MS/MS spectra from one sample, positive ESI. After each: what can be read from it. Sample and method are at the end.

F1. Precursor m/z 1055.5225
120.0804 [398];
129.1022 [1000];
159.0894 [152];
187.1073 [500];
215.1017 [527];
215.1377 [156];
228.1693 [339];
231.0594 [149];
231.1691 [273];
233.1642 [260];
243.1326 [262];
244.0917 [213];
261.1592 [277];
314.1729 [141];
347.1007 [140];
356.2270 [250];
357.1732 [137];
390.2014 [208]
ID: Small ions: 120.0804 C8H10N+. Possible markers: 120.0804 (phenylalanine immonium). Elutes at 6.5 min.

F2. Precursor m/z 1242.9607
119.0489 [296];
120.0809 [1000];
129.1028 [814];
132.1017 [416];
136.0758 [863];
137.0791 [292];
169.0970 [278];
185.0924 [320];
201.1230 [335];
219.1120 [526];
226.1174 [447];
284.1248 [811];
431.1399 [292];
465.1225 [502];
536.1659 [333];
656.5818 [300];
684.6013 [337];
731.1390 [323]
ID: Small ions: 120.0809 C8H10N+. Possible markers: 120.0809 (phenylalanine immonium). Elutes at 6.9 min.

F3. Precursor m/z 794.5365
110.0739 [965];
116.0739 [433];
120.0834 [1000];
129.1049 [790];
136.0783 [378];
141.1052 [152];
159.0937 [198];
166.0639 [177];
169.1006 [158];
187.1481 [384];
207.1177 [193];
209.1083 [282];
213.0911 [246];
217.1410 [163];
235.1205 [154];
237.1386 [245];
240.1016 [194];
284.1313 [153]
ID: Small ions: 169.1006 C13H13+. Elutes at 6.8 min.

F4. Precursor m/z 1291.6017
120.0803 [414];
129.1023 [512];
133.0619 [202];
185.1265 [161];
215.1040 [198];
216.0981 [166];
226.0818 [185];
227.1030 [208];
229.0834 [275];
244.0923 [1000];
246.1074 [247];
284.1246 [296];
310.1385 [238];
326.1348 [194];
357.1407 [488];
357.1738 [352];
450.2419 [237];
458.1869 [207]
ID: Small ions: 120.0803 C8H10N+. Possible markers: 120.0803 (phenylalanine immonium). Elutes at 7.0 min.

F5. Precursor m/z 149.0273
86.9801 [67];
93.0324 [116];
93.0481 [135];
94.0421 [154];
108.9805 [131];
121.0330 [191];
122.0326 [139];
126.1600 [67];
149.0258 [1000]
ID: Best ion formula, uncertain: C5H9O3S+. This scan alone may not settle the call. Elutes at 6.8 min.

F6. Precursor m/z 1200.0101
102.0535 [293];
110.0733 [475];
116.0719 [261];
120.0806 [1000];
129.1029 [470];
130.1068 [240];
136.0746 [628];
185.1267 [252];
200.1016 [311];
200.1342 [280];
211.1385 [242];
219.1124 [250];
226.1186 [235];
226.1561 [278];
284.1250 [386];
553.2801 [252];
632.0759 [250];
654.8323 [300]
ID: Small ions: 120.0806 C8H10N+, 102.0535 C4H8NO2+. Possible markers: 120.0806 (phenylalanine immonium). Elutes at 6.9 min.

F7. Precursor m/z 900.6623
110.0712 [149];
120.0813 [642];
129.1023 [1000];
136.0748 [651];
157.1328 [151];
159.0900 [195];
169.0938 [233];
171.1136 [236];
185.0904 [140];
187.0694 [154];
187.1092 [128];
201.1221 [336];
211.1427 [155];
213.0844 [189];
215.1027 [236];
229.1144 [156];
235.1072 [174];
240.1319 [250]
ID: Small ions: 120.0813 C8H10N+. Possible markers: 120.0813 (phenylalanine immonium). Elutes at 6.6 min.

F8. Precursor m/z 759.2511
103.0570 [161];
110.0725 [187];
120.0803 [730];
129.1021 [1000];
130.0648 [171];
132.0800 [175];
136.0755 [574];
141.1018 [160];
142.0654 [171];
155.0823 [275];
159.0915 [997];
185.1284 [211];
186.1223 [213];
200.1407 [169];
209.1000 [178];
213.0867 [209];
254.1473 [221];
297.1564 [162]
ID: Small ions: 142.0654 C10H8N+, 130.0648 C9H8N+, 120.0803 C8H10N+. Possible markers: 130.0648 (indole methylene), 120.0803 (phenylalanine immonium). Elutes at 7.1 min.

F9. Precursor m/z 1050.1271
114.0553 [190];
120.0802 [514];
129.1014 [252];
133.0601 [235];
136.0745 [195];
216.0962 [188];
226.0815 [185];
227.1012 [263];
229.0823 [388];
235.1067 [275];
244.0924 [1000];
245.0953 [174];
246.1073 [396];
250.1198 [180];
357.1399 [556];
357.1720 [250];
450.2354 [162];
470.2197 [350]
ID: Small ions: 120.0802 C8H10N+, 114.0553 C5H8NO2+. Possible markers: 120.0802 (phenylalanine immonium). Elutes at 7.0 min.

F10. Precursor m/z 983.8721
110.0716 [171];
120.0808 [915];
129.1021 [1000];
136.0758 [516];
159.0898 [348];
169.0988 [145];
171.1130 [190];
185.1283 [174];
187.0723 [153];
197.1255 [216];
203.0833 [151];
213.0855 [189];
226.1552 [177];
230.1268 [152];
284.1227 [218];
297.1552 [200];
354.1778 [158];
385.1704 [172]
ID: Small ions: 120.0808 C8H10N+. Possible markers: 120.0808 (phenylalanine immonium). Elutes at 7.1 min.

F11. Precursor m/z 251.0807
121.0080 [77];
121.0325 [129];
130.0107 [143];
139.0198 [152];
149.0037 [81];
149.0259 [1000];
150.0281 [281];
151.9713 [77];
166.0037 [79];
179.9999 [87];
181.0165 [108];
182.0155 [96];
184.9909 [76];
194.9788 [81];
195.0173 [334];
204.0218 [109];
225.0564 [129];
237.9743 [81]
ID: Neutral losses: C4H8 to 195.0173. Tentative formulas, best first: C7H15N4O4S+ (60% of fragment height). Elutes at 6.8 min.

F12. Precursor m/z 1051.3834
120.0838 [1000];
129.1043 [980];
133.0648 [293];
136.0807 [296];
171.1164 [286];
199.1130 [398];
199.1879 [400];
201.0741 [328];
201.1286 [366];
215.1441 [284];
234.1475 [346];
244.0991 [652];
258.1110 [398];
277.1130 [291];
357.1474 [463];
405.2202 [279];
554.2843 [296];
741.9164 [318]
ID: Small ions: 171.1164 C13H15+. Elutes at 6.8 min.

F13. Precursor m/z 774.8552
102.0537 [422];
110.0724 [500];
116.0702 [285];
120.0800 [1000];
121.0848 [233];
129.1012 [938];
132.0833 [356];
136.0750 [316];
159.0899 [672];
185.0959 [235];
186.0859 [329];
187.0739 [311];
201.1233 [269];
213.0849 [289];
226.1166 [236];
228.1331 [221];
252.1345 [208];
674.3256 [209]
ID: Small ions: 116.0702 C5H10NO2+, 102.0537 C4H8NO2+. Elutes at 7.1 min.

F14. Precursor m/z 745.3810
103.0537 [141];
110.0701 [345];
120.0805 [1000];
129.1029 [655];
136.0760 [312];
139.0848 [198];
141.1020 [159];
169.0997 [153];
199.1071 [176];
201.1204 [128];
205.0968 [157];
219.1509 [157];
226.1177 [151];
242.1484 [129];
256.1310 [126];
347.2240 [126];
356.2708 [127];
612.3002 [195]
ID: Small ions: 136.0760 C8H10NO+, 120.0805 C8H10N+, 103.0537 C8H7+. Possible markers: 136.0760 (tyrosine immonium), 120.0805 (phenylalanine immonium). Elutes at 6.6 min.

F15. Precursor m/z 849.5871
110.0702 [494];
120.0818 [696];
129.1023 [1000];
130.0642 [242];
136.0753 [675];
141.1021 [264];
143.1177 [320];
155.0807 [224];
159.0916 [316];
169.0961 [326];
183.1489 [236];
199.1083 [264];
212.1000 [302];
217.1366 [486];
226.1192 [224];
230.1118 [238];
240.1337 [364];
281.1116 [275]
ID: No annotation. Elutes at 6.7 min.

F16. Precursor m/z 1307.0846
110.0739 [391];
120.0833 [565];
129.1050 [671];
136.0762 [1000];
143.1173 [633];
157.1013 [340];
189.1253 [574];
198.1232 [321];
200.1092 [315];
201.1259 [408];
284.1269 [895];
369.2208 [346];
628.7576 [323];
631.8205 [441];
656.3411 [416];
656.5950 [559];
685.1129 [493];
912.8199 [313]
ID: Small ions: 157.1013 C12H13+, 136.0762 C8H10NO+. Possible markers: 136.0762 (tyrosine immonium). Elutes at 6.9 min.

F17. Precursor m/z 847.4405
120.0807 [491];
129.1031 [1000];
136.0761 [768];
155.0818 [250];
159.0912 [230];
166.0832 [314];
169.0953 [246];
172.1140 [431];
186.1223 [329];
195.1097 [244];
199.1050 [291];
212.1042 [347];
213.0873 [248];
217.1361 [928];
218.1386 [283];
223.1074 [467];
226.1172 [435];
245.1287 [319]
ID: Small ions: 136.0761 C8H10NO+, 120.0807 C8H10N+. Possible markers: 136.0761 (tyrosine immonium), 120.0807 (phenylalanine immonium). Elutes at 6.5 min.

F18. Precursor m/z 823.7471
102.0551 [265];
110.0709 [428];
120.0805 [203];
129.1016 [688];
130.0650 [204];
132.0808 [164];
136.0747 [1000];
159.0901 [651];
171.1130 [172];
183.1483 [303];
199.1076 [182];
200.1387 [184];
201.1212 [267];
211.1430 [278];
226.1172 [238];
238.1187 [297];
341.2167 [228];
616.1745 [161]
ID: Small ions: 132.0808 C9H10N+, 130.0650 C9H8N+, 120.0805 C8H10N+, 102.0551 C4H8NO2+. Possible markers: 130.0650 (indole methylene), 120.0805 (phenylalanine immonium). Elutes at 7.3 min.

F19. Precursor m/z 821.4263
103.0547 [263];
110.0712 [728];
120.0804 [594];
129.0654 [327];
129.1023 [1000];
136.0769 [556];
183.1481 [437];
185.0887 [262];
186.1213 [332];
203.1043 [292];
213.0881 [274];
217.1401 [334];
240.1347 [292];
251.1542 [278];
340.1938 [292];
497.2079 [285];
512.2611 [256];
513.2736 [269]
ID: Small ions: 120.0804 C8H10N+, 103.0547 C8H7+. Possible markers: 120.0804 (phenylalanine immonium). Elutes at 6.5 min.

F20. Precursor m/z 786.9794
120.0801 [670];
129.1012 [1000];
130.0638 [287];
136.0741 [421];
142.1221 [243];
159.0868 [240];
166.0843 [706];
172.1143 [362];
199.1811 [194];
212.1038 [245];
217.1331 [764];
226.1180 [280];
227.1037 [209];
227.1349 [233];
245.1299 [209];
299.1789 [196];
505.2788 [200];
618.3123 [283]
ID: Small ions: 120.0801 C8H10N+. Possible markers: 120.0801 (phenylalanine immonium). Elutes at 6.4 min.

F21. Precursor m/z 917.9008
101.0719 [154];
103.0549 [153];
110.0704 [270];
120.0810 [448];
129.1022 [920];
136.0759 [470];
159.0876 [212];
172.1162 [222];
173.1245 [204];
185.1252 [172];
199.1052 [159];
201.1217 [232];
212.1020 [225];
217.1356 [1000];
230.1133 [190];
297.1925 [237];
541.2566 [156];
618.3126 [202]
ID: Small ions: 120.0810 C8H10N+, 103.0549 C8H7+, 101.0719 C4H9N2O+. Possible markers: 120.0810 (phenylalanine immonium). Elutes at 6.5 min.

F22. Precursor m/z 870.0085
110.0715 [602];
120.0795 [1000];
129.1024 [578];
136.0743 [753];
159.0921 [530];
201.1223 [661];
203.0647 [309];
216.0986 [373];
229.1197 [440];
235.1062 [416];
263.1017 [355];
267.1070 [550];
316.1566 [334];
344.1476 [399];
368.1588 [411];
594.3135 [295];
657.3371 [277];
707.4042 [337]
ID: Unknown. Elutes at 7.2 min.

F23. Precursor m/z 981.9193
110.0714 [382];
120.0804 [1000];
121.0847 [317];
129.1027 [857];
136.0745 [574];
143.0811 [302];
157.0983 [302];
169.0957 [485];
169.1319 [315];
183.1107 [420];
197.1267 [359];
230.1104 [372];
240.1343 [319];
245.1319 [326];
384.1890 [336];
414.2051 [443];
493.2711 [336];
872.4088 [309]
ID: Small ions: 120.0804 C8H10N+. Possible markers: 120.0804 (phenylalanine immonium). Elutes at 6.7 min.

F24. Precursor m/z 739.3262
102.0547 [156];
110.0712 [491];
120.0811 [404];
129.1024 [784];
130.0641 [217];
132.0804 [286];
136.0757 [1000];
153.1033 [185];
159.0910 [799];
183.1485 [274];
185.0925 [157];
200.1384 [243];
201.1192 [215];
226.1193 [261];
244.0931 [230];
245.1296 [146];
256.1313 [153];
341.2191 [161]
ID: Small ions: 132.0804 C9H10N+, 120.0811 C8H10N+, 102.0547 C4H8NO2+. Possible markers: 120.0811 (phenylalanine immonium). Elutes at 7.3 min.

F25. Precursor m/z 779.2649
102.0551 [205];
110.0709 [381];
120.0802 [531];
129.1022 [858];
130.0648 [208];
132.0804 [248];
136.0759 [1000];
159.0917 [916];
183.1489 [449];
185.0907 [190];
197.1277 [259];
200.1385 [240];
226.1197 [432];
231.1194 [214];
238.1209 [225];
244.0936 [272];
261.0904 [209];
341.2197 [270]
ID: Small ions: 132.0804 C9H10N+, 130.0648 C9H8N+, 120.0802 C8H10N+, 102.0551 C4H8NO2+. Possible markers: 130.0648 (indole methylene), 120.0802 (phenylalanine immonium). Elutes at 7.4 min.

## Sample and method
Sample origin: Homo sapiens
Acquired on: maXis
Sample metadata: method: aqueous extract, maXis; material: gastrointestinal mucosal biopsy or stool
Title: Human dataset
